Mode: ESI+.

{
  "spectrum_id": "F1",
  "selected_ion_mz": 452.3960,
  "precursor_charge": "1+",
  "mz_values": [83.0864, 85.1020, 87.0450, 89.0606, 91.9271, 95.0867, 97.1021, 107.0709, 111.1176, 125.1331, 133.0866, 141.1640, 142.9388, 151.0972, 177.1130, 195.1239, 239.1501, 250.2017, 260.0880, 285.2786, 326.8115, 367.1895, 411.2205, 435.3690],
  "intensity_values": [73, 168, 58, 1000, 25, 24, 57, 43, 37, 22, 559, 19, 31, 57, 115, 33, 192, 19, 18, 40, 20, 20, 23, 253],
  "ion": ["C6H11+", "C6H13+", "C4H7O2+", "", "", "", "C7H13+", "C4H11O3+", "", "", "", "", "", "C6H15O4+", "", "", "C10H23O6+", "", "", "", "", "", "", "C24H51O6+ (loss of NH3)"]
}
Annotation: Tentatively CCCCCCCCCCCCCCOCCOCCOCCOCCOCCO or a related isomer (C24H50O6, [M+NH4]+). Likely class: Organooxygen compounds. Estimated probability 0.52. Observed at 556 s.
Possible structures for C24H50O6 [M+NH4]+ (probability): 33% CCCCCCCCCCCCCCOCCOCCOCCOCCOCCO | 67% something else

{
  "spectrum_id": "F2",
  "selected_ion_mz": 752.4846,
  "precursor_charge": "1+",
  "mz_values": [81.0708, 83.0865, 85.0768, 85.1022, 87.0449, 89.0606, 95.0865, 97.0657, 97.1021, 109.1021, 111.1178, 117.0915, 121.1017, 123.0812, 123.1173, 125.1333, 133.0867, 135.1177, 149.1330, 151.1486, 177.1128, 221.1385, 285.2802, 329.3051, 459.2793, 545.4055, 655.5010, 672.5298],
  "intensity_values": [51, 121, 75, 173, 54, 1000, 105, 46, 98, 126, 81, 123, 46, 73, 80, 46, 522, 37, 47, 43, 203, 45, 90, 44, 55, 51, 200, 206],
  "ion": ["C6H9+", "C6H11+", "", "C6H13+", "C4H7O2+", "C4H9O2+", "C7H11+", "C6H9O+", "C7H13+", "C8H13+", "C8H15+", "C6H13O2+", "C9H13+", "C8H11O+", "C9H15+", "C9H17+", "C6H13O3+", "", "C11H17+", "C11H19+", "C8H17O4+", "C10H21O5+", "C18H37O2+", "", "", "", "C34H71O11+ (loss of H3NO3S)", ""]
}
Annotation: Tentatively CCCCCCCCCCCCCCOCCOCCOCCOCCOCCOCCOCCOCCOCCOCCOS(=O)(=O)O or a related isomer (C34H70O14S, [M+NH4]+). Estimated probability 0.55. Observed at 561 s.
Possible structures for C34H70O14S [M+NH4]+ (probability): 55% CCCCCCCCCCCCCCOCCOCCOCCOCCOCCOCCOCCOCCOCCOCCOS(=O)(=O)O | 45% something else

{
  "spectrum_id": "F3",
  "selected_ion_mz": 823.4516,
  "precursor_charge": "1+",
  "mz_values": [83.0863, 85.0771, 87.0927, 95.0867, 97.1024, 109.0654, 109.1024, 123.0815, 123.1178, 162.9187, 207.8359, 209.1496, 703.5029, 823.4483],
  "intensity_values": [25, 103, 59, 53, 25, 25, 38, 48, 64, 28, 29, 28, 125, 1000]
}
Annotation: Small ions: 123.1178 C9H15+, 123.0815 C8H11O+, 109.0654 C7H9O+, 87.0927 C4H11N2+, 83.0863 C6H11+. Observed at 567 s.

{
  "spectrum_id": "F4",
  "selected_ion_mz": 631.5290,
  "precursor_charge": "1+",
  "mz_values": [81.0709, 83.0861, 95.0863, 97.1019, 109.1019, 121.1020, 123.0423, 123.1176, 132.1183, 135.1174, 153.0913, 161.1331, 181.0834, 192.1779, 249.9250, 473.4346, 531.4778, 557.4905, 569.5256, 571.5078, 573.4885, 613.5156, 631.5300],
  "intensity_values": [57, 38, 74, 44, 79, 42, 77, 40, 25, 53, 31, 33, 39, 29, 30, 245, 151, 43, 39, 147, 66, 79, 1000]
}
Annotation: Mass differences fit C2H4O2 to 571.5078. Formula candidates: C35H71N2O7+ 0.81. The first would be C35H70N2O7 as [M+H]+. Under C35H71N2O7+: assigned ions: 613.5156 C35H69N2O6+, 573.4885 C32H65N2O6+, 571.5078 C33H67N2O5+, 557.4905 C32H65N2O5+, 531.4778 C30H63N2O5+, 473.4346 C27H57N2O4+, 181.0834 C5H13N2O5+, 161.1331 C12H17+, 153.0913 C9H13O2+, 135.1174 C10H15+, 123.1176 C9H15+, 121.1020 C9H13+, 109.1019 C8H13+, 97.1019 C7H13+, 95.0863 C7H11+, 83.0861 C6H11+, 81.0709 C6H9+. Observed at 567 s.

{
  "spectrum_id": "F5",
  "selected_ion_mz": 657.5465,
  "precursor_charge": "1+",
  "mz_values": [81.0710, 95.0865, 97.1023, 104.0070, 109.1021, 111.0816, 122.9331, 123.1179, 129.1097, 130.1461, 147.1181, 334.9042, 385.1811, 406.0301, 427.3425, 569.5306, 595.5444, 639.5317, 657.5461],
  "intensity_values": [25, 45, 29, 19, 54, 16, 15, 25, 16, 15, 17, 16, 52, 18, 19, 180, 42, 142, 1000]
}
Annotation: Small ions: 147.1181 C11H15+, 123.1179 C9H15+, 109.1021 C8H13+, 97.1023 C7H13+, 95.0865 C7H11+. Observed at 570 s.

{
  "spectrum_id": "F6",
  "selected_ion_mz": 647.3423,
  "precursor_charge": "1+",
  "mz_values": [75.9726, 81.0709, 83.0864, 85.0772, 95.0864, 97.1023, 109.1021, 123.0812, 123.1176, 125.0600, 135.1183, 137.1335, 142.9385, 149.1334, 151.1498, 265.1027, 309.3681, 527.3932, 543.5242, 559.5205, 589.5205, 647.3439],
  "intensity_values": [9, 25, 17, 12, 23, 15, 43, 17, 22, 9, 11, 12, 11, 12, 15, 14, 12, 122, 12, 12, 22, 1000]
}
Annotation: Small ions: 149.1334 C11H17+, 137.1335 C10H17+, 125.0600 C7H9O2+, 123.1176 C9H15+, 123.0812 C8H11O+, 109.1021 C8H13+, 97.1023 C7H13+, 95.0864 C7H11+, 83.0864 C6H11+, 81.0709 C6H9+. Observed at 574 s.

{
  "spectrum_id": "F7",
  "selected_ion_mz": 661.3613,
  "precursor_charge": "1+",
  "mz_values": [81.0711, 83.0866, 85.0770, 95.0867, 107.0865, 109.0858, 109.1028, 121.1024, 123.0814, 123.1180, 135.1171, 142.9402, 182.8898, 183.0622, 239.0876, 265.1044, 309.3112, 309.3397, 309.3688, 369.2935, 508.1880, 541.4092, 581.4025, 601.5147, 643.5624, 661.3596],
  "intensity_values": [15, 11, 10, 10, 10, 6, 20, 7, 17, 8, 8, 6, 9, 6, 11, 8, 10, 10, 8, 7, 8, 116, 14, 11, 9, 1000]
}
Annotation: Small ions: 135.1171 C10H15+, 123.1180 C9H15+, 123.0814 C8H11O+, 121.1024 C9H13+, 107.0865 C8H11+, 85.0770 C4H9N2+. Observed at 575 s.

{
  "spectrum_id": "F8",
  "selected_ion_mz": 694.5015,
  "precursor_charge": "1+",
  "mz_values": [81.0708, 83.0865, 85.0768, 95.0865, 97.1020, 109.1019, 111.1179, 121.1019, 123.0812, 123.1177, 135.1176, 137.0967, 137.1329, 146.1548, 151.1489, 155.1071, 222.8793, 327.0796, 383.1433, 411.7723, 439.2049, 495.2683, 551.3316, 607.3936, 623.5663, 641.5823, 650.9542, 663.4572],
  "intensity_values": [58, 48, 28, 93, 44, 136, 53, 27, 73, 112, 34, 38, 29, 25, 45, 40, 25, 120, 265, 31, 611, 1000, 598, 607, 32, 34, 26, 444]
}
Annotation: Small ions: 123.1177 C9H15+, 123.0812 C8H11O+, 111.1179 C8H15+, 109.1019 C8H13+, 95.0865 C7H11+, 81.0708 C6H9+. Observed at 579 s.

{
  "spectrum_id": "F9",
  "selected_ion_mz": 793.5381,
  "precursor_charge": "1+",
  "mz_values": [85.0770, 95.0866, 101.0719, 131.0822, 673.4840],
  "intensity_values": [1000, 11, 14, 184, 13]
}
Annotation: Small ions: 131.0822 C5H11N2O2+, 85.0770 C4H9N2+. Observed at 582 s.

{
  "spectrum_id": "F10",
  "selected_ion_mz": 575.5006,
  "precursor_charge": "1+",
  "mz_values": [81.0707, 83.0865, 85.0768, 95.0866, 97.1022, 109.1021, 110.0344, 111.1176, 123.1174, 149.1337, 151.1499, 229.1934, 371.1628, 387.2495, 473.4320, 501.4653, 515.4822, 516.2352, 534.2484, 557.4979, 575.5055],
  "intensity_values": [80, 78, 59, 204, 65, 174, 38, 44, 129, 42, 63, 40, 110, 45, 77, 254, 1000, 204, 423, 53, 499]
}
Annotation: Small ions: 123.1174 C9H15+, 109.1021 C8H13+, 97.1022 C7H13+, 95.0866 C7H11+, 85.0768 C4H9N2+, 83.0865 C6H11+, 81.0707 C6H9+. Observed at 586 s.

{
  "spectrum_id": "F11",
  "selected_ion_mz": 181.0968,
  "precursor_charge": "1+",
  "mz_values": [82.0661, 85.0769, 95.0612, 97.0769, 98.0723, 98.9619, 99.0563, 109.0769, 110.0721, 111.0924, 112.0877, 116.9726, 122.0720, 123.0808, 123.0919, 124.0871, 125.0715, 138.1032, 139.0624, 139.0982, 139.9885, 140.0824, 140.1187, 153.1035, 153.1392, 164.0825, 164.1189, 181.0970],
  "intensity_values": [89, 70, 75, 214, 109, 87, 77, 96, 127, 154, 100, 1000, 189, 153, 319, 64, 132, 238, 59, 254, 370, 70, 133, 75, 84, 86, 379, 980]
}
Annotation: Small ions: 153.1035 C8H13N2O+, 140.0824 C6H10N3O+, 139.0982 C6H11N4+, 139.0624 C5H7N4O+, 125.0715 C6H9N2O+, 123.0919 C7H11N2+, 123.0808 C8H11O+, 122.0720 C6H8N3+, 112.0877 C5H10N3+, 111.0924 C6H11N2+, 110.0721 C5H8N3+, 109.0769 C6H9N2+, 99.0563 C4H7N2O+, 97.0769 C5H9N2+, 95.0612 C5H7N2+, 85.0769 C4H9N2+, 82.0661 C5H8N+. Observed at 590 s.

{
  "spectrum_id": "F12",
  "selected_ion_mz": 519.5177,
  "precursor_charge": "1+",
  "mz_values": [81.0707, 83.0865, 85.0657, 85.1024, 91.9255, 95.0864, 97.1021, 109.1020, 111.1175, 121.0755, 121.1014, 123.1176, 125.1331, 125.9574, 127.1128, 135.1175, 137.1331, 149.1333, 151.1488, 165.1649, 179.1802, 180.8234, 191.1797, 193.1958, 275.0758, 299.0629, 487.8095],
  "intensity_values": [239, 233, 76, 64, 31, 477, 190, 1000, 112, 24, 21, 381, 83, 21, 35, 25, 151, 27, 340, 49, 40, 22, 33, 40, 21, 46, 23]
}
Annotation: Small ions: 151.1488 C11H19+, 137.1331 C10H17+, 125.1331 C9H17+, 123.1176 C9H15+, 111.1175 C8H15+, 109.1020 C8H13+, 97.1021 C7H13+, 95.0864 C7H11+, 85.0657 C5H9O+, 83.0865 C6H11+, 81.0707 C6H9+. Observed at 590 s.

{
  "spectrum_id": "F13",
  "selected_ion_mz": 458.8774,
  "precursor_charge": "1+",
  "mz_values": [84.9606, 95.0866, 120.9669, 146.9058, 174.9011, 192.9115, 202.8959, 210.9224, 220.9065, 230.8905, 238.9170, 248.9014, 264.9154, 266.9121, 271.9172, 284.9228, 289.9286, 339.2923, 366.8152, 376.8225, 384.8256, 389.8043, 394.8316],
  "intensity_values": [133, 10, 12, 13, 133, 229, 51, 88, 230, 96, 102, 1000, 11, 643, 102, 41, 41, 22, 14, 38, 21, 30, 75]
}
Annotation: Likely inorganic or metal-containing ion. Estimated probability 0.80. Observed at 598 s.

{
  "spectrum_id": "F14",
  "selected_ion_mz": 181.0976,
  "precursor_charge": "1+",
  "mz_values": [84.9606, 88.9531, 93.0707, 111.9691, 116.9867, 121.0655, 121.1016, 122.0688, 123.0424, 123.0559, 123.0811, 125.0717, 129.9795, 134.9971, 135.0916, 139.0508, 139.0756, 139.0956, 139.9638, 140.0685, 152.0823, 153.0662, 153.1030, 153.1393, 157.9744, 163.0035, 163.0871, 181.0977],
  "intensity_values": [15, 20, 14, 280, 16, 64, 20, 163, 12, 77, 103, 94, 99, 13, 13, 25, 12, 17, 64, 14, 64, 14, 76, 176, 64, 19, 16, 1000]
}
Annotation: Ion formula probably C9H13N2O2+. This spectrum alone may not be enough to confirm it. Observed at 627 s.

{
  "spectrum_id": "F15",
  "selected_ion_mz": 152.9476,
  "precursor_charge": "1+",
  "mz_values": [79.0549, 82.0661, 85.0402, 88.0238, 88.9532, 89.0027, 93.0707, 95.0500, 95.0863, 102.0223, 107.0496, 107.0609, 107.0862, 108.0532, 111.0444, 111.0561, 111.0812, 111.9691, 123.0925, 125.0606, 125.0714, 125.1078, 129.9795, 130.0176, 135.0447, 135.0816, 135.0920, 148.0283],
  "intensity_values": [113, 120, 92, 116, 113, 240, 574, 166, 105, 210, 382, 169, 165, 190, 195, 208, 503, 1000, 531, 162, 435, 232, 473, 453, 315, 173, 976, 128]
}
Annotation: No confident match or formula. Observed at 628 s.

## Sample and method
Organisms in the study include: Epicoccum, Bacillus
Acquired on: Q Exactive
Study design: Crude extracts of fungal and bacterial strains isolated from citrus trees under high citrus greening (HLB) pressure were profiled by LC-MS. All strains inhibited Liberibacter crescens in vitro. The design has no replicated comparison groups.
Preparation in this study: Crude extracts of 1 L cultures grown for 1 week; analysed on a Q Exactive mass spectrometer.
This injection: time: 1 week; material: crude extract of culture
Data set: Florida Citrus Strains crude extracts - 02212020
Tags: citrus
